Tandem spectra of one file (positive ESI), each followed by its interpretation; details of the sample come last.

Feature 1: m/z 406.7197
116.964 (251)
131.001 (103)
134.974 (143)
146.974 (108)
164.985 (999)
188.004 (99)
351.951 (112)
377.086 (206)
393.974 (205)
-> Reads as inorganic or metal-containing ion. It comes off at 251 s.

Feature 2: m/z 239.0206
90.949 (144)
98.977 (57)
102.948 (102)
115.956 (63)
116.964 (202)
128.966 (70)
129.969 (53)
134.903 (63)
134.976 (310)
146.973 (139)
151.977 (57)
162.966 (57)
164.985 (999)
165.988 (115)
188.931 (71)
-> Reads as inorganic or metal-containing ion. It comes off at 101 s.

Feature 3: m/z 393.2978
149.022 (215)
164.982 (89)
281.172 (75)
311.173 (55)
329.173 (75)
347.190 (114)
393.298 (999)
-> Tentatively Di(2-ethylhexyl) adipate, CCCCC(CC)COC(=O)CCCCC(=O)OCC(CC)CCCC (C22H42O4, [M+Na]+). It comes off at 372 s.

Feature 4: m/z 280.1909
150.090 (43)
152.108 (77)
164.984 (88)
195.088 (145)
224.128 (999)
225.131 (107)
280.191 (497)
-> Ion formula probably C16H26NO3+. This spectrum alone may not be enough to confirm it. It comes off at 417 s.
Structure candidates for C16H25NO3 [M+H]+, most likely first: 0.10 Tramadol N-Oxide, COc1cccc(C2(O)CCCCC2C[N+](C)(C)[O-])c1; 0.90 other
Peak formulas, by exact mass: m/z 152.108 C9H14NO+; m/z 224.128 C12H18NO3+ (C4H8 lost); m/z 280.191 precursor

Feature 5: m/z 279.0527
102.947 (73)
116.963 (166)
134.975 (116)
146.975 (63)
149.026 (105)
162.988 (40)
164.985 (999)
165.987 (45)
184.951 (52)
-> Reads as inorganic or metal-containing ion. It comes off at 120 s.

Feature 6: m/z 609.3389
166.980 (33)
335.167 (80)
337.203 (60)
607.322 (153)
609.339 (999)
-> Ion formula probably C34H50NaO8+. This ion alone may not settle the call. It comes off at 482 s.
Peak formulas, by exact mass: m/z 166.980 CH4NaO8+; m/z 335.167 C22H23O3+; m/z 337.203 C19H29O5+; m/z 609.339 precursor

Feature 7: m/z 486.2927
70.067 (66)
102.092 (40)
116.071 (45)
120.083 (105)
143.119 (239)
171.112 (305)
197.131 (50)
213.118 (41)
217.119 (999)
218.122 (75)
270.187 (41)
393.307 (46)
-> Ion formula probably C22H40N5O7+. It comes off at 178 s.
Peak formulas, by exact mass: m/z 102.092 C5H12NO+; m/z 116.071 C5H10NO2+; m/z 217.119 C9H17N2O4+

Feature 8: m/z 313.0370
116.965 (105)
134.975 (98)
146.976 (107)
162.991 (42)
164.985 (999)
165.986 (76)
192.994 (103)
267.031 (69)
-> Reads as inorganic or metal-containing ion. It comes off at 181 s.

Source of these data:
Source given for the study: food metagenome
MS platform: maXis
Extract: ethanol-water (9:1)
Food category: beverage_nonalcoholic
Setting: liquid
Method: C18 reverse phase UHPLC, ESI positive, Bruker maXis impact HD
Material: beverage
Project: GFOP - Food - Beverage - Data set 1
Keywords: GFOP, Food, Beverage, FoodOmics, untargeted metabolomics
